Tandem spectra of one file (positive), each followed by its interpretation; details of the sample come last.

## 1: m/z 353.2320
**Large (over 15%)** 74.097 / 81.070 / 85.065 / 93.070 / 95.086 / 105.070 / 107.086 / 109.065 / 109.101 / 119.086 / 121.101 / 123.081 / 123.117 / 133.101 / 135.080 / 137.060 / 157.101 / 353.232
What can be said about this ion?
C20H33O5+; most likely C20H32O5 as [M+H]+. No structure assigned. Eluted at 4.6 min.
Peaks: 81.070 C6H9+ | 85.065 C5H9O+ | 93.070 C7H9+ | 95.086 C7H11+ | 105.070 C8H9+ | 107.086 C8H11+ | 109.065 C7H9O+ | 109.101 C8H13+ | 119.086 C9H11+ | 123.081 C8H11O+ | 135.080 C9H11O+ | 137.060 C8H9O2+ | 353.232 C20H33O5+ precursor

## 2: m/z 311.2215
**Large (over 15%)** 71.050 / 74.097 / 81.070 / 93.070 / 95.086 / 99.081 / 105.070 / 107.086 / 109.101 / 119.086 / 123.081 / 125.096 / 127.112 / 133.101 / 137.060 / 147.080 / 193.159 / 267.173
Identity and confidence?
C18H31O4+; most likely C18H30O4 as [M+H]+. No structure assigned. Eluted at 4.2 min.
Peaks: 71.050 C4H7O+ | 81.070 C6H9+ | 93.070 C7H9+ | 95.086 C7H11+ | 99.081 C6H11O+ | 105.070 C8H9+ | 107.086 C8H11+ | 109.101 C8H13+ | 119.086 C9H11+ | 123.081 C8H11O+ | 125.096 C8H13O+ | 127.112 C8H15O+ | 137.060 C8H9O2+ | 147.080 C10H11O+ | 193.159 C13H21O+
Possible structures for C18H30O4 [M+H]+ (probability): 0.22 Sterebin A, CC(=O)C=CC1C(C)(O)C(O)C(O)C2C(C)(C)CCCC21C | 0.78 not listed

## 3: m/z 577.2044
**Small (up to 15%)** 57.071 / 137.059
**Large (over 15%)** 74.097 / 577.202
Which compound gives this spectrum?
Tentative composition C30H34NaO10+. A better scan would help confirm this. Much of the strong signal is not assigned to this ion. Eluted at 4.6 min.

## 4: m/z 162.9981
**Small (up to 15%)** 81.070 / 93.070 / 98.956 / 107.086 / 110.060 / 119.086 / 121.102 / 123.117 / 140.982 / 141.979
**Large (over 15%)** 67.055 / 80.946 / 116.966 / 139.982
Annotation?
Likely inorganic or metal-containing ion. Eluted at 4.4 min.

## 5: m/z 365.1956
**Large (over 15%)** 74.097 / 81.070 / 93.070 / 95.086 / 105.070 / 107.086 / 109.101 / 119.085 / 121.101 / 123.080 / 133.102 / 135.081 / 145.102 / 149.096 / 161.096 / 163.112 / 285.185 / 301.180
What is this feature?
Mass differences fit CH2O2 + H2O to 301.180. Fragments with one fitting formula: 163.112 C11H15O+, 135.081 C9H11O+, 123.080 C8H11O+, 119.085 C9H11+, 109.101 C8H13+, 107.086 C8H11+, 105.070 C8H9+, 95.086 C7H11+, 93.070 C7H9+, 81.070 C6H9+. Formula: undetermined. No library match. Eluted at 4.6 min.

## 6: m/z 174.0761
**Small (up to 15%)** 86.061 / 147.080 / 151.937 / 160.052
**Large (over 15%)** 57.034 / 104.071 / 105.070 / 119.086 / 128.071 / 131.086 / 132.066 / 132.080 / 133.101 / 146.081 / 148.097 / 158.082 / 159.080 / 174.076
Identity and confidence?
Ion formula C7H12NO4+; adduct and structure open. Eluted at 4.4 min.

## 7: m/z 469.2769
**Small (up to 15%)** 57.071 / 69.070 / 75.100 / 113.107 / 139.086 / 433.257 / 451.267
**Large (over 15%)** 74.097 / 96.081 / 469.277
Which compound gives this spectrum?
Likely O=C(O)CCCCCNc1nc(NCCCCCC(=O)O)nc(NCCCCCC(=O)O)n1 (C21H36N6O6, [M+H]+). Eluted at 4.2 min.
Peaks: 57.071 C4H9+ | 69.070 C5H9+ | 74.097 C4H12N+ | 96.081 C6H10N+ | 113.107 C6H13N2+ | 139.086 C7H11N2O+ | 433.257 C21H33N6O4+ | 451.267 C21H35N6O5+ | 469.277 C21H37N6O6+ precursor
Possible structures for C21H36N6O6 [M+H]+ (probability): 0.73 O=C(O)CCCCCNc1nc(NCCCCCC(=O)O)nc(NCCCCCC(=O)O)n1 | 0.27 not listed

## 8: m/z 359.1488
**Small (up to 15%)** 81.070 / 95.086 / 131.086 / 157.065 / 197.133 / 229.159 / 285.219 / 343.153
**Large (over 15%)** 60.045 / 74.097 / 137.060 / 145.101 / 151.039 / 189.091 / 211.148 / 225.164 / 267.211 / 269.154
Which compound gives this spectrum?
C20H23O6+; most likely C20H22O6 as [M+H]+. No structure assigned. Eluted at 4.2 min.
Peaks: 81.070 C6H9+ | 95.086 C7H11+ | 137.060 C8H9O2+ | 151.039 C8H7O3+ | 157.065 C11H9O+ | 189.091 C12H13O2+ | 197.133 C15H17+ | 211.148 C16H19+ | 225.164 C17H21+ | 229.159 C16H21O+ | 269.154 C18H21O2+

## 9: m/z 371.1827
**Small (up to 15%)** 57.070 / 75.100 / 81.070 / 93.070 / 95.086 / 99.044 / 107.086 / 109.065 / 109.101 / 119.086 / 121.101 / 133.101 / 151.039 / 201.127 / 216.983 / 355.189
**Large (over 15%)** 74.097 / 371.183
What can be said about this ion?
C20H28NaO5+; most likely C20H28O5 as [M+Na]+. No structure assigned. Eluted at 4.6 min.

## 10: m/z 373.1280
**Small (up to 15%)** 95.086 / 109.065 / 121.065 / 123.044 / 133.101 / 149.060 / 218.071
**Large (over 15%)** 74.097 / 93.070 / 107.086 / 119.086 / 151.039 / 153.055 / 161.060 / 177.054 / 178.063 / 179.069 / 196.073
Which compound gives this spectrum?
Tentative composition C20H21O7+. Eluted at 4.5 min.
Peaks: 93.070 C7H9+ | 95.086 C7H11+ | 107.086 C8H11+ | 109.065 C7H9O+ | 119.086 C9H11+ | 121.065 C8H9O+ | 123.044 C7H7O2+ | 149.060 C9H9O2+ | 151.039 C8H7O3+ | 153.055 C8H9O3+ | 161.060 C10H9O2+ | 177.054 C10H9O3+ | 178.063 C10H10O3+• | 196.073 C10H12O4+•

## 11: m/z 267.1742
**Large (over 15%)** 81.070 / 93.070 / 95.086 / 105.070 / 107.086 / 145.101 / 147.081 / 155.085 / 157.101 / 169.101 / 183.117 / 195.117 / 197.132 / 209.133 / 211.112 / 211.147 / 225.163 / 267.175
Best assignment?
Tentative composition C19H23O+. Eluted at 4.5 min.
Peaks: 81.070 C6H9+ | 93.070 C7H9+ | 95.086 C7H11+ | 105.070 C8H9+ | 107.086 C8H11+ | 147.081 C10H11O+ | 155.085 C12H11+ | 169.101 C13H13+ | 183.117 C14H15+ | 195.117 C15H15+ | 197.132 C15H17+ | 209.133 C16H17+ | 211.112 C15H15O+ | 211.147 C16H19+ | 225.163 C17H21+ | 267.175 C19H23O+ precursor

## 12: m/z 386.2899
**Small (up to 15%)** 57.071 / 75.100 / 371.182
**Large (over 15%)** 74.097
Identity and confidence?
Tentative composition C21H40NO5+. Eluted at 4.3 min.
Peaks: 57.071 C4H9+

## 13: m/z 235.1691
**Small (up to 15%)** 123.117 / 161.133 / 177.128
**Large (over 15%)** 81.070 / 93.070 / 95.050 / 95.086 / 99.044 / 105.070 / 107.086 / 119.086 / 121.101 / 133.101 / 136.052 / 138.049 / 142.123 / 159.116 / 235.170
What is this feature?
C15H23O2+; most likely C15H22O2 as [M+H]+. No structure assigned. Eluted at 4.2 min.
Peaks: 81.070 C6H9+ | 93.070 C7H9+ | 95.050 C6H7O+ | 95.086 C7H11+ | 99.044 C5H7O2+ | 105.070 C8H9+ | 107.086 C8H11+ | 119.086 C9H11+ | 136.052 C8H8O2+• | 161.133 C12H17+ | 177.128 C12H17O+ | 235.170 C15H23O2+ precursor

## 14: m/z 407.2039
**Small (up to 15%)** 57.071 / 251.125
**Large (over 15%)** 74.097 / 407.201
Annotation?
C20H32NaO7+; most likely C20H32O7 as [M+Na]+. No structure assigned. Much of the strong signal is not assigned to this ion. Eluted at 4.4 min.

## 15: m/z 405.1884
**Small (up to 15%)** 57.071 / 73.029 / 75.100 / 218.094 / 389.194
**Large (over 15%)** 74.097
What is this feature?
Tentative composition C20H30NaO7+. Much of the strong signal is not assigned to this ion. Eluted at 4.2 min.

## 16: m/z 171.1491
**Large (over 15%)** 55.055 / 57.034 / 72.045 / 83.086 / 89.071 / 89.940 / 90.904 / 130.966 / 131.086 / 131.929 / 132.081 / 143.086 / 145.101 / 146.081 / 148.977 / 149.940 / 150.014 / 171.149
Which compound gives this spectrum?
C9H19N2O+; most likely C9H18N2O as [M+H]+. No structure assigned. Eluted at 4.2 min.

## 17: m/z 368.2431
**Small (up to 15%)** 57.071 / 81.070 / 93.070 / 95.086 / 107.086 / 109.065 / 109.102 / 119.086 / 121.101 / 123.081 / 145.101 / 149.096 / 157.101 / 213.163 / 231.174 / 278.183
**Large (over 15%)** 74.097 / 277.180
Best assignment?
Tentative composition C20H34NO5+. Eluted at 4.2 min.
Peaks: 57.071 C4H9+ | 74.097 C4H12N+ | 81.070 C6H9+ | 93.070 C7H9+ | 95.086 C7H11+ | 107.086 C8H11+ | 109.065 C7H9O+ | 109.102 C8H13+ | 119.086 C9H11+ | 123.081 C8H11O+ | 231.174 C16H23O+ | 277.180 C17H25O3+

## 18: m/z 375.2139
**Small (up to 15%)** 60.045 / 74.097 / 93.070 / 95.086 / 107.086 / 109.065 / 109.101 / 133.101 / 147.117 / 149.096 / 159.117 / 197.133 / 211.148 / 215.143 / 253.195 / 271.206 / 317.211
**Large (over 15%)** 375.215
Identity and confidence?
Tentative composition C20H32NaO5+. Eluted at 4.5 min.
Peaks: 93.070 C7H9+ | 95.086 C7H11+ | 107.086 C8H11+ | 109.065 C7H9O+ | 109.101 C8H13+ | 197.133 C15H17+ | 215.143 C15H19O+ | 253.195 C19H25+ | 271.206 C19H27O+ | 317.211 C20H29O3+ | 375.215 C20H32NaO5+ precursor
Possible structures for C20H32O5 [M+Na]+ (probability): 0.25 Thromboxane A2, CCCCCC(O)C=CC1OC2CC(O2)C1CC=CCCCC(=O)O | 0.75 not listed

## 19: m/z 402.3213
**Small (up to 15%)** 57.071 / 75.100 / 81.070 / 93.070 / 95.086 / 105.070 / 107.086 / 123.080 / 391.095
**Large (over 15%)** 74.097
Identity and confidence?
Tentative composition C22H44NO5+. Eluted at 4.4 min.
Peaks: 57.071 C4H9+ | 74.097 C4H12N+ | 81.070 C6H9+ | 93.070 C7H9+ | 95.086 C7H11+ | 105.070 C8H9+ | 107.086 C8H11+ | 123.080 C8H11O+

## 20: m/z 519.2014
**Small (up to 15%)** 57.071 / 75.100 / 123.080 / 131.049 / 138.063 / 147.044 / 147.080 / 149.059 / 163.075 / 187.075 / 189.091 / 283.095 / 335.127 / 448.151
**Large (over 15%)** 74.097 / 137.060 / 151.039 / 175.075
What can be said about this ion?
Fragments with one fitting formula: 131.049 C9H7O+, 123.080 C8H11O+. Formula: undetermined. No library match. Eluted at 4.6 min.

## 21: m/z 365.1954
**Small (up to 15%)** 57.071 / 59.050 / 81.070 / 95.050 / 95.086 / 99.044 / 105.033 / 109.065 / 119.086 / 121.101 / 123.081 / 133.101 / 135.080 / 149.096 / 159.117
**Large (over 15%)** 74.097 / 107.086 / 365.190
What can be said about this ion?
C20H29O6+; most likely C20H28O6 as [M+H]+. No structure assigned. Eluted at 4.2 min.

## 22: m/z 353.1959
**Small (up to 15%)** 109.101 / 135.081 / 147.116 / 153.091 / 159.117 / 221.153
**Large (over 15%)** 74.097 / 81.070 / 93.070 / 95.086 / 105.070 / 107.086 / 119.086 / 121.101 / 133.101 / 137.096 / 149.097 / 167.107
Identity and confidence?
C19H29O6+; most likely C19H28O6 as [M+H]+. No structure assigned. Eluted at 4.4 min.
Peaks: 81.070 C6H9+ | 93.070 C7H9+ | 95.086 C7H11+ | 105.070 C8H9+ | 107.086 C8H11+ | 109.101 C8H13+ | 119.086 C9H11+ | 135.081 C9H11O+ | 137.096 C9H13O+ | 153.091 C9H13O2+ | 167.107 C10H15O2+ | 221.153 C14H21O2+

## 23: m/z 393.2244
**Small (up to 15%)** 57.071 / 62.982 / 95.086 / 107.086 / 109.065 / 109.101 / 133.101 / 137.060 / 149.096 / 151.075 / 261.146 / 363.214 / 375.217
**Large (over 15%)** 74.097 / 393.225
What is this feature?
Tentative composition C20H34NaO6+. This ion alone may not settle the call. Much of the strong signal is not assigned to this ion. Eluted at 4.6 min.

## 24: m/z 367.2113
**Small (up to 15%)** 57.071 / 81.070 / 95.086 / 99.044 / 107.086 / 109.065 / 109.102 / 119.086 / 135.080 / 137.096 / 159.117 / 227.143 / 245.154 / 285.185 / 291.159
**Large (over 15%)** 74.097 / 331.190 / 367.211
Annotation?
C20H31O6+; most likely C20H30O6 as [M+H]+. No structure assigned. Much of the strong signal is not assigned to this ion. Eluted at 4.4 min.

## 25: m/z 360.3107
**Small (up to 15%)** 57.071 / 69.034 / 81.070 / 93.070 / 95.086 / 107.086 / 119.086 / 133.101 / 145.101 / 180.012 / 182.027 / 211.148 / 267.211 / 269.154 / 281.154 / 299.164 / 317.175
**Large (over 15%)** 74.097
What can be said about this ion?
Tentative composition C20H42NO4+. Eluted at 4.3 min.
Peaks: 57.071 C4H9+ | 69.034 C4H5O+ | 74.097 C4H12N+ | 81.070 C6H9+ | 93.070 C7H9+ | 95.086 C7H11+ | 107.086 C8H11+ | 119.086 C9H11+

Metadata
Source given for the study: environmental samples
Mass spectrometer: Q Exactive HF
Preparation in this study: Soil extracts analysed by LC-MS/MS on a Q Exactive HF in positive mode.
Study design: Non-targeted LC-MS/MS profiling of the soil metabolome from a forest, sampled. The runs are soil samples with blanks and pooled QC; no treatment groups are defined.
Method: positive mode LC-MS/MS, Q Exactive HF
Setting: forest
Material: forest soil
Data set: Tuebingen Forest Soil Meta-Metabolome
Accession: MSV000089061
